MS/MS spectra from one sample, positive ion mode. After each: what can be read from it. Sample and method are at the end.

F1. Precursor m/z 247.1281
72.081:81[C4H10N+ valine immonium] 84.045:22[C4H6NO+] 118.086:100[C5H12NO2+ (piece *NC(C(=O)O)C(C)C)] 130.049:25[C5H8NO3+ (piece *C(=O)CCC(N)C(=O)O)] 156.102:2 184.096:31[C9H14NO3+] 223.919:3 230.101:26[C10H16NO5+] 247.128:12[precursor]
ID: [M+H]+ of C10H18N2O5, probably gamma-glutamylvaline, CC(C)C(NC(=O)CCC(N)C(=O)O)C(=O)O. It comes off at 2.5 min.
Possible structures for C10H18N2O5 [M+H]+ (probability): gamma-glutamylvaline, CC(C)C(NC(=O)CCC(N)C(=O)O)C(=O)O: 0.71; 2-amino-5-[[(1S)-1-carboxybutyl]amino]-5-oxopentanoic acid, CCCC(NC(=O)CCC(N)C(=O)O)C(=O)O: 0.04; something else: 0.25

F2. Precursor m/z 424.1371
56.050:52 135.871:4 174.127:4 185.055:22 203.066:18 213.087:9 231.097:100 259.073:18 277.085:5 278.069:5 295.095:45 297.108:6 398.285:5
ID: Low-mass fragments fit 56.050 C3H6N+. Ranked ion formulas (unconfirmed): C15H26N3O9S+, score 0.08. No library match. It comes off at 2.8 min.

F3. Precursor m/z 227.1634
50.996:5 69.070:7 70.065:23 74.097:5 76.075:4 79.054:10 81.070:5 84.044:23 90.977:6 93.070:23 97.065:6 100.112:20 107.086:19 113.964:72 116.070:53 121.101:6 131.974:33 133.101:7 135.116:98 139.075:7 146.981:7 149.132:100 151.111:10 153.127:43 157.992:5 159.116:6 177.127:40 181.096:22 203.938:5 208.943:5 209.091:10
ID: Low-mass fragments fit 153.127 C10H17O+, 149.132 C11H17+, 135.116 C10H15+, 121.101 C9H13+, 107.086 C8H11+, 97.065 C6H9O+, 93.070 C7H9+, 81.070 C6H9+, 79.054 C6H7+, 69.070 C5H9+. No formula scored well. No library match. It comes off at 3.3 min.

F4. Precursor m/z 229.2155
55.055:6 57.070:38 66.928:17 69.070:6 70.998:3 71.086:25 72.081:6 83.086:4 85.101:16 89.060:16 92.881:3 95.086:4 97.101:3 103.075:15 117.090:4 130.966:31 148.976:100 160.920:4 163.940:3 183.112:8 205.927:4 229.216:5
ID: Composition C14H29O2+; not identified further. Much of the strong signal is not assigned to this ion. It comes off at 3.5 min.

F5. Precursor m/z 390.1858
86.097:100[C5H12N+] 130.049:3 148.060:21[C5H10NO4+] 225.123:2 243.133:11[C11H19N2O4+] 261.143:16[C11H21N2O5+]
ID: Likely formula C16H27N3O8 ([M+H]+, ion C16H28N3O8+). It comes off at 5.8 min.
Possible structures for C16H27N3O8 [M+H]+ (probability): CC(C)CC(NC(=O)CCC(N)C(=O)O)C(=O)NC(CCC(=O)O)C(=O)O: 0.12; Leu-Glu-Glu, CC(C)CC(N)C(=O)NC(CCC(=O)O)C(=O)NC(CCC(=O)O)C(=O)O: 0.10; Ile-Glu-Glu, CCC(C)C(N)C(=O)NC(CCC(=O)O)C(=O)NC(CCC(=O)O)C(=O)O: 0.06; Glu-Ile-Glu, CCC(C)C(NC(=O)C(N)CCC(=O)O)C(=O)NC(CCC(=O)O)C(=O)O: 0.03; something else: 0.69

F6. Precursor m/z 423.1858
67.883:4 68.966:3 79.906:3 101.071:4 109.013:3 120.080:100[C8H10N+] 130.049:22[C5H8NO3+] 147.076:90[C5H11N2O3+] 259.106:5[C14H15N2O3+] 277.117:17[C14H17N2O4+] 294.143:14
ID: Likely formula C19H26N4O7 ([M+H]+, ion C19H27N4O7+). It comes off at 6.9 min.
Possible structures for C19H26N4O7 [M+H]+ (probability): Phe-Glu-Gln, NC(=O)CCC(NC(=O)C(CCC(=O)O)NC(=O)C(N)Cc1ccccc1)C(=O)O: 0.17; NC(=O)CCC(NC(=O)C(Cc1ccccc1)NC(=O)CCC(N)C(=O)O)C(=O)O (in silico): 0.07; CC(=O)OCC(NC(=O)C(N)Cc1ccccc1)C(=O)NC(CCC(N)=O)C(=O)O (in silico): 0.03; something else: 0.73

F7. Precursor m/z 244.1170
69.070:2 86.097:15[C5H12N+] 142.049:17[C6H8NO3+] 169.085:24[C9H13O3+] 198.112:100[C10H16NO3+] 244.117:81[precursor]
ID: Likely formula C11H17NO5 ([M+H]+, ion C11H18NO5+). It comes off at 7.1 min.
Possible structures for C11H17NO5 [M+H]+ (probability): CC(C)CC(C(=O)O)N1CC(C(=O)O)CC1=O: 0.37; CCC(C)C(C(=O)O)N1CC(C(=O)O)CC1=O: 0.05; something else: 0.58

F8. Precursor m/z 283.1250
58.993:5 60.996:6 69.007:5[C2HN2O+] 152.031:100[C5H7NNaO3+] 154.083:77[C6H13NNaO2+] 170.042:21[C5H9NNaO4+] 231.899:10 236.877:7 238.104:12[C10H17NNaO4+] 247.104:7 265.114:46 266.097:8 283.125:79[precursor]
ID: [M+Na]+ of C11H20N2O5; a weak lead is gamma-Glutamylleucine, CC(C)CC(NC(=O)CCC(N)C(=O)O)C(=O)O or something close to it. Likely class: Carboxylic acids and derivatives. It comes off at 7.1 min.
Possible structures for C11H20N2O5 [M+Na]+ (probability): gamma-Glutamylleucine, CC(C)CC(NC(=O)CCC(N)C(=O)O)C(=O)O: 0.15; gamma-Glu-Ile, CCC(C)C(NC(=O)CCC(N)C(=O)O)C(=O)O: 0.05; something else: 0.80

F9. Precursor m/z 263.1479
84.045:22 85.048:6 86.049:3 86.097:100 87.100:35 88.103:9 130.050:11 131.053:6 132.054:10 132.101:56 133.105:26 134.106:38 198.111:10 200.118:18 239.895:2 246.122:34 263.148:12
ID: Losses from the precursor: NH3 to 246.122, C5H7NO3 to 134.106. Low-mass fragments fit 132.101 C6H14NO2+, 86.097 C5H12N+, 84.045 C4H6NO+. No formula scored well. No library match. It comes off at 7.2 min.

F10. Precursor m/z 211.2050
57.070:100[C4H9+] 59.064:4 67.055:23[C5H7+] 67.881:6 69.070:26[C5H9+] 71.086:69[C5H11+] 81.070:10[C6H9+] 83.086:4[C6H11+] 85.101:31[C6H13+] 95.086:45[C7H11+] 97.101:4[C7H13+] 97.991:4 102.128:5 109.101:8[C8H13+] 123.117:7 148.976:10 187.917:7
ID: [M+H-H2O]+ of C14H28O2; a weak lead is Myristic acid, CCCCCCCCCCCCCC(=O)O or something close to it. Likely class: Fatty Acyls. It comes off at 8.1 min.
Possible structures for C14H28O2 [M+H-H2O]+ (probability): Myristic acid, CCCCCCCCCCCCCC(=O)O: 0.67; 2-hydroxytetradecan-5-one, CCCCCCCCCC(=O)CCC(C)O: 0.08; 1-hydroxytetradecan-4-one, CCCCCCCCCCC(=O)CCCO: 0.05; something else: 0.20

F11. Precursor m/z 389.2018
84.045:52[C4H6NO+] 86.060:3 86.097:71[C5H12N+] 129.066:18[C5H9N2O2+] 130.050:30[C5H8NO3+] 132.101:49[C6H14NO2+] 142.049:3 147.076:26[C5H11N2O3+] 162.091:10[C10H12NO+] 182.080:2 191.070:13[C11H11O3+] 195.076:13[C9H11N2O3+] 197.128:8[C10H17N2O2+] 198.112:74[C10H16NO3+] 208.097:21[C11H14NO3+] 212.102:4[C9H14N3O3+] 213.086:20[C9H13N2O4+] 223.071:29 240.096:19 241.081:82[C10H13N2O5+] 242.065:8 243.134:4 258.107:41[C10H16N3O5+] 259.093:13[C10H15N2O6+] 282.148:9 297.158:11 298.141:8 325.187:4[C15H25N4O4+] 326.137:7 326.171:4 343.164:56 344.148:14 353.179:11 354.164:11 371.191:100[C16H27N4O6+] 372.174:3
ID: Likely formula C16H28N4O7 ([M+H]+, ion C16H29N4O7+). It comes off at 8.8 min.
Possible structures for C16H28N4O7 [M+H]+ (probability): Glu-Gln-Ile, CCC(C)C(NC(=O)C(CCC(N)=O)NC(=O)C(N)CCC(=O)O)C(=O)O: 0.08; Glu-Gln-Leu, CC(C)CC(NC(=O)C(CCC(N)=O)NC(=O)C(N)CCC(=O)O)C(=O)O: 0.06; something else: 0.86

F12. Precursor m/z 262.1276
85.029:32[C4H5O2+] 86.097:100[C5H12N+] 131.034:9[C5H7O4+] 132.102:46[C6H14NO2+] 170.117:3 175.976:8 193.987:18 198.111:3 216.122:20[C10H18NO4+] 217.987:2
ID: Best ion formula, uncertain: C11H20NO6+. It comes off at 9.7 min.

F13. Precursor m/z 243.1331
66.983:6 66.986:5 84.045:58[C4H6NO+] 86.097:79[C5H12N+] 111.911:2 129.065:5[C5H9N2O2+] 132.102:100[C6H14NO2+] 141.066:12[C6H9N2O2+] 159.023:2 197.128:74[C10H17N2O2+] 214.149:2 243.135:10[precursor]
ID: Likely formula C11H18N2O4 ([M+H]+, ion C11H19N2O4+). It comes off at 9.8 min.
Possible structures for C11H18N2O4 [M+H]+ (probability): 3-(5-butan-2-yl-3,6-dioxopiperazin-2-yl)propanoic acid, CCC(C)C1NC(=O)C(CCC(=O)O)NC1=O: 0.04; PyroglutamylIsoleucine, CCC(C)C(NC(=O)C1CCC(=O)N1)C(=O)O: 0.04; Pyroglutamylleucine, CC(C)CC(NC(=O)C1CCC(=O)N1)C(=O)O: 0.04; something else: 0.88

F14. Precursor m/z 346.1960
72.081:100[C4H10N+] 74.097:4 118.086:4 130.049:2 171.148:3 217.154:15[C10H21N2O3+] 229.117:11[C10H17N2O4+] 283.162:3
ID: [M+H]+ of C15H27N3O6; a weak lead is Val-Glu-Val, CC(C)C(N)C(=O)NC(CCC(=O)O)C(=O)NC(C(=O)O)C(C)C or something close to it. It comes off at 9.9 min.

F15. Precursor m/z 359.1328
57.034:10[C3H5O+] 59.050:11[C3H7O+] 71.049:13[C4H7O+] 73.029:12[C3H5O2+] 73.979:3 92.091:2 99.044:19[C5H7O2+] 117.054:96[C5H9O3+] 243.087:100[C12H11N4O2+] 285.097:36[C14H13N4O3+] 320.354:3 359.133:34[precursor]
ID: [M+H]+ of C17H18N4O5; a weak lead is CC(=O)C(O)C(O)Cn1c2nc(=O)[nH]c(=O)c-2nc2cc(C)c(C)cc21 or something close to it. It comes off at 10.8 min.
Possible structures (probability): CC(=O)C(O)C(O)Cn1c2nc(=O)[nH]c(=O)c-2nc2cc(C)c(C)cc21 as [M+H]+: 0.17; Cc1cc2nc3c(=O)[nH]c(=O)nc-3n(CC3OCC(O)C3O)c2cc1C as [M+H]+: 0.15; Riboflavin, Cc1cc2nc3c(=O)[nH]c(=O)nc-3n(CC(O)C(O)C(O)CO)c2cc1C as [M+H-H2O]+: 0.05; Cc1cc2nc3c(=O)[nH]c(=O)nc-3n(CC(O)C3COCO3)c2cc1C as [M+H]+: 0.04; something else: 0.59

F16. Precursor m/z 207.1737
55.049:2 55.055:3[C4H7+] 57.070:4[C4H9+] 59.050:2[C3H7O+] 67.894:4 69.070:14[C5H9+] 73.065:23[C4H9O+] 89.060:28 97.101:3[C7H13+] 101.096:4[C6H13O+] 109.065:3[C7H9O+] 111.117:27[C8H15+] 115.964:21 119.085:3[C9H11+] 121.101:2[C9H13+] 123.080:3[C8H11O+] 123.117:4 132.075:2 133.101:5[C10H13+] 133.975:4 135.116:3[C10H15+] 137.096:2[C9H13O+] 149.095:2[C10H13O+] 149.132:3[C11H17+] 155.976:4 161.061:2 183.972:2 184.967:3 189.163:20[C14H21+] 203.858:2 207.173:100[precursor]
ID: Best ion formula, uncertain: C14H23O+. The call may need more than this one scan. It comes off at 12.0 min.

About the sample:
Sample origin: Rhodococcus fascians
MS platform: Q Exactive Plus
Preparation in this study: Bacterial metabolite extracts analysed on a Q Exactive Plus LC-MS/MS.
Sample: material: bacterial metabolite extract; setting: Wadden Sea isolate
Project: microbeMASST submission MPI Bremen
